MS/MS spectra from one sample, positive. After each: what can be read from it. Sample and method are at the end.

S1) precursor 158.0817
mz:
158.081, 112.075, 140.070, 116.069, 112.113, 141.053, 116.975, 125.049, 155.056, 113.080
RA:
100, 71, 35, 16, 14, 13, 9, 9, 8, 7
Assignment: Tentative composition C7H12NO3+. A better scan would help confirm this. Elutes at 0.6 min.

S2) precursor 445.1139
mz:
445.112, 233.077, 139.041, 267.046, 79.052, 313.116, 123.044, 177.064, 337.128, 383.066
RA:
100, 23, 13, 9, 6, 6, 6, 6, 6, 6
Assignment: Fragments with one fitting formula: 123.044 C7H7O2+. No formula scored well. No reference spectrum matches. Elutes at 1.6 min.

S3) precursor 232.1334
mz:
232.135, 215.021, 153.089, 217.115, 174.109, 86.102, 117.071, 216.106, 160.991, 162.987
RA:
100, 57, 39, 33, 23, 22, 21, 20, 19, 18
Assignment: No formula scored well. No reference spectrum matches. Elutes at 2.1 min.

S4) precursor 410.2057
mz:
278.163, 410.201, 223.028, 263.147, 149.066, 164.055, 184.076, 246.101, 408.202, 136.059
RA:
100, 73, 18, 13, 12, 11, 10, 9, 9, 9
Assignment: Mass differences fit C5H8O4 to 278.163. No formula scored well. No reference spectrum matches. Elutes at 2.4 min.

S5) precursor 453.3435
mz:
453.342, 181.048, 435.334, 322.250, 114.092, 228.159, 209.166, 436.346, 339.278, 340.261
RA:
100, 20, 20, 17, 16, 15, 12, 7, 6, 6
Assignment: Composition C24H45N4O4+; not identified further. A better scan would help confirm this. Confidence 0.97. Elutes at 2.7 min.
Peak formulas, by exact mass: 114.092 = C6H12NO+; 228.159 = C12H22NO3+; 322.250 = C20H34O3+•; 435.334 = C24H43N4O3+; 453.342 = C24H45N4O4+ precursor

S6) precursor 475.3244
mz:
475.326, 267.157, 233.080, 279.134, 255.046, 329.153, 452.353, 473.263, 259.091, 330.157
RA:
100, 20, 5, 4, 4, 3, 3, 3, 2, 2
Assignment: C24H44N4NaO4+; most likely C24H44N4O4 as [M+Na]+. No structure assigned. Likely class: Lactams. Another ion of the same compound would help confirm this. Confidence 0.89. Elutes at 2.8 min.
Peak formulas, by exact mass: 279.134 = C14H19N2O4+; 475.326 = C24H44N4NaO4+ precursor

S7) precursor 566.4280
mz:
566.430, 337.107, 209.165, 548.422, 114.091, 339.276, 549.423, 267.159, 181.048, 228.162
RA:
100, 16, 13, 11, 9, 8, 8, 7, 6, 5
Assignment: Tentative composition C30H56N5O5+. This spectrum alone may not be enough to confirm it. Elutes at 2.9 min.

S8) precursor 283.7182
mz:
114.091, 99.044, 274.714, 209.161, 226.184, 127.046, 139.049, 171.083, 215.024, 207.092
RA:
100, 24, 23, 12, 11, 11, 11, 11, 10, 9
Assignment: No formula scored well. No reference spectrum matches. Elutes at 2.9 min.

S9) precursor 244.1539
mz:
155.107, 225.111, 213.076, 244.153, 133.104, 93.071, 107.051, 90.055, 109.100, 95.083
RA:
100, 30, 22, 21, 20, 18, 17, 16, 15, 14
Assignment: Tentative composition C12H22NO4+. Much of the strong signal is not assigned to this ion. Elutes at 3.4 min.

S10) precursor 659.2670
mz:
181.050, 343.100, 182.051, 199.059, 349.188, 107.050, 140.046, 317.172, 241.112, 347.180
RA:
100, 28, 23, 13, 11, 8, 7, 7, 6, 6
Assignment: Tentative composition C34H43O13+. A better scan would help confirm this. Confidence 0.72. Elutes at 3.5 min.
Peak formulas, by exact mass: 107.050 = C7H7O+; 181.050 = C9H9O4+; 347.180 = C27H23+

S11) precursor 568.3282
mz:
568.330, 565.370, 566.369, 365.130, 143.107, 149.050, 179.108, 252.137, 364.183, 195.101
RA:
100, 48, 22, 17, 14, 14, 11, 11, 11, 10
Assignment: Fragments with one fitting formula: 143.107 C8H15O2+. No formula scored well. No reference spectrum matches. Elutes at 4.4 min.

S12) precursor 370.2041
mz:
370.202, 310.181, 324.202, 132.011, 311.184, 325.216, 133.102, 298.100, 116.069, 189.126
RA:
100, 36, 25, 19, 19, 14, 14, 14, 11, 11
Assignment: No formula scored well. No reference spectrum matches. Elutes at 4.5 min.

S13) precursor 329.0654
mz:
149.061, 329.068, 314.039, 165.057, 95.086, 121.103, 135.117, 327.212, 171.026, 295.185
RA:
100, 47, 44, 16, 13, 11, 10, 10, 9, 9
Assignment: Fragments with one fitting formula: 95.086 C7H11+. No formula scored well. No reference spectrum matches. Elutes at 4.5 min.

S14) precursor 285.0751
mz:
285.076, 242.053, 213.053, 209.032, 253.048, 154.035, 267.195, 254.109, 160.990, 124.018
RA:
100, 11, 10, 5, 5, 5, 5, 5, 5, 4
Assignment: Tentative composition C16H13O5+. A better scan would help confirm this. Elutes at 4.6 min.

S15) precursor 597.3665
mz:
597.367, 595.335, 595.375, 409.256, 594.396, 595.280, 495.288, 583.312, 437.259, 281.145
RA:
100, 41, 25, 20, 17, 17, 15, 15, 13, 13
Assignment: Tentative composition C33H49N4O6+. A better scan would help confirm this. Elutes at 4.7 min.

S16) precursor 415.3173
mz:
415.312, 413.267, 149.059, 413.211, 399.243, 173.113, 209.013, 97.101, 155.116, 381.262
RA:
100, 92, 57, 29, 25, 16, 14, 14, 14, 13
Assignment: Fragments with one fitting formula: 97.101 C7H13+. No formula scored well. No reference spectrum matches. Elutes at 4.8 min.

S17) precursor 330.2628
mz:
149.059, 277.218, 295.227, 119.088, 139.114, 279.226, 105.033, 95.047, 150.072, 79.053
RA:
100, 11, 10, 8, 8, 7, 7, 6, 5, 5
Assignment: Composition C18H36NO4+; not identified further. A better scan would help confirm this. Confidence 0.96. Elutes at 5.1 min.
Peak formulas, by exact mass: 79.053 = C6H7+; 105.033 = C7H5O+; 149.059 = C9H9O2+; 295.227 = C18H31O3+

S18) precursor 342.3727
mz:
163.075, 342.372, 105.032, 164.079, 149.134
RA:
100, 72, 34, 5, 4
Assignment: Tentative composition C22H48NO+. This spectrum alone may not be enough to confirm it. Elutes at 5.2 min.

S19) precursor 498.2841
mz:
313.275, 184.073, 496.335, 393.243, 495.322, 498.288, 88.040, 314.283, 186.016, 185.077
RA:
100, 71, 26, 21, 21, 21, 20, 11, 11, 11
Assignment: Composition C22H45NO9P+; not identified further. A better scan would help confirm this. Elutes at 5.6 min.

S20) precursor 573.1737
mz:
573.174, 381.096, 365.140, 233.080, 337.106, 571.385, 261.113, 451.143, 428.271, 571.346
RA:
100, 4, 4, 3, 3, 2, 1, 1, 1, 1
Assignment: Tentative composition C30H30NaO10+. A better scan would help confirm this. Elutes at 5.9 min.

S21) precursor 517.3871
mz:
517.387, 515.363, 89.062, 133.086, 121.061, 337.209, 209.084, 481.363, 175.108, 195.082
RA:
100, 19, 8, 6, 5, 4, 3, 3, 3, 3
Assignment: Fragments with one fitting formula: 133.086 C6H13O3+. Possible markers: 133.086 (polyethylene glycol unit). No formula scored well. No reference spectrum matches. Elutes at 6.1 min.

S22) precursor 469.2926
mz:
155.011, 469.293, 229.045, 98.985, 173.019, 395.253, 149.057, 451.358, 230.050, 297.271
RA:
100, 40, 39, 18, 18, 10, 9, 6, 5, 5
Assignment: Tentative composition C27H42NaO5+. Another ion of the same compound would help confirm this. Confidence 0.52. Elutes at 6.2 min.
Peak formulas, by exact mass: 149.057 = C7H10NaO2+; 469.293 = C27H42NaO5+ precursor

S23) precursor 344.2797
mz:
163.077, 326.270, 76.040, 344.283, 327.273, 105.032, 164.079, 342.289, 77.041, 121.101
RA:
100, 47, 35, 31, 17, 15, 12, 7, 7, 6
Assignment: Mass differences fit H2O to 326.270. Fragments with one fitting formula: 121.101 C9H13+, 76.040 C2H6NO2+. No formula scored well. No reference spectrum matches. Elutes at 6.2 min.

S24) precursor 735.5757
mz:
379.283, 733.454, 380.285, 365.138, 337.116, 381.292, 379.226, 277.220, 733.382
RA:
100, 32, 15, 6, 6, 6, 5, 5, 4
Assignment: Composition C42H80NaO8+; not identified further. A better scan would help confirm this. Confidence 0.93. Elutes at 7.2 min.
Peak formulas, by exact mass: 379.283 = C23H39O4+

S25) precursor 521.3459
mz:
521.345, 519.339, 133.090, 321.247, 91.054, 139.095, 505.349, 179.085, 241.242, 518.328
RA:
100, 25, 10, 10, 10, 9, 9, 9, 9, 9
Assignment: Fragments with one fitting formula: 91.054 C7H7+. Possible markers: 91.054 (benzyl or tropylium). No formula scored well. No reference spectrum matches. Elutes at 7.2 min.

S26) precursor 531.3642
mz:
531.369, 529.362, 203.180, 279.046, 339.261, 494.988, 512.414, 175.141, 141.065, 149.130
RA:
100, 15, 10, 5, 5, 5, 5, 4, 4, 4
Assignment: No formula scored well. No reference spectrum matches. Elutes at 7.9 min.

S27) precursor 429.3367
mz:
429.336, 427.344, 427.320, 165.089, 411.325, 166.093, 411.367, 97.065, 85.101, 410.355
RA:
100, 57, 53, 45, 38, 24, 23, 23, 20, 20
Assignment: Fragments with one fitting formula: 97.065 C6H9O+, 85.101 C6H13+. No formula scored well. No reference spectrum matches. Elutes at 8.0 min.

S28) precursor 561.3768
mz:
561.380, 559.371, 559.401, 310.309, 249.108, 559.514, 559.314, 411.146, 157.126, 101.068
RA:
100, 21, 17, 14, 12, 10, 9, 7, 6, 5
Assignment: No formula scored well. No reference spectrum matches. Elutes at 8.0 min.

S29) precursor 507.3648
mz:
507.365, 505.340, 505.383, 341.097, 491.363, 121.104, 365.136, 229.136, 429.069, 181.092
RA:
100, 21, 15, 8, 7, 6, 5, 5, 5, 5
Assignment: No formula scored well. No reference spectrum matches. Elutes at 8.2 min.

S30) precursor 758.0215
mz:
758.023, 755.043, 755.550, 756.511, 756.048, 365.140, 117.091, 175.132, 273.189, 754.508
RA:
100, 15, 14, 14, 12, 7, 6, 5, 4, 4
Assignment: Fragments with one fitting formula: 117.091 C6H13O2+. No formula scored well. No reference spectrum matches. Elutes at 8.4 min.

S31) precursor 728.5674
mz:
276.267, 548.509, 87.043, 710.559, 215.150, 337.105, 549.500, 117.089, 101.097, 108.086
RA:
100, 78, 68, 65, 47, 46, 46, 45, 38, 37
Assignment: Tentative composition C41H78NO9+. Elutes at 8.7 min.

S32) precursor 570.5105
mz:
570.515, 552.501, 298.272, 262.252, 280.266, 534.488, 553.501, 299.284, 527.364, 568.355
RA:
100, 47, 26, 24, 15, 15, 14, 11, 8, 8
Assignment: Mass differences fit H2O to 552.501. No formula scored well. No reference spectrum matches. Elutes at 8.8 min.

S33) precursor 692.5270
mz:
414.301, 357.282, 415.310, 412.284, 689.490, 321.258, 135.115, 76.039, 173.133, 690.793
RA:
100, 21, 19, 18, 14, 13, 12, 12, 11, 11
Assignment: Fragments with one fitting formula: 76.039 C2H6NO2+. No formula scored well. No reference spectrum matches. Elutes at 8.9 min.

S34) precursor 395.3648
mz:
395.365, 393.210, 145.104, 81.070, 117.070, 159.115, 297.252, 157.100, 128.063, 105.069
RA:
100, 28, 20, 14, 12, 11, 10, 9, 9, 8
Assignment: Tentative composition C27H48Na+. Elutes at 9.3 min.

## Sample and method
Source: Homo sapiens
Instrument: maXis
Run details: material: feces
Data set: Danone fermentation study
MassIVE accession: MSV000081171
